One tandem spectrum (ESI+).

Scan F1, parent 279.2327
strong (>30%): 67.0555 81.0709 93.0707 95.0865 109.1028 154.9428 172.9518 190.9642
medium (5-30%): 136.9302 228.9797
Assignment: Tentatively the lipid FA 17:3 methyl ester (C18H30O2, [M+H]+). RT 427 s.
Fragment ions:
m/z 67.0555 C5H7+
m/z 81.0709 C6H9+
m/z 93.0707 C7H9+
m/z 95.0865 C7H11+

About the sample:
Source given for the study: food metagenome
Instrument: maXis
Method: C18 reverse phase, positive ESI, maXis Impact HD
Extract: ethanol-water
Material: food
Title: GFOP - Food - Plate1-26;28
Accession: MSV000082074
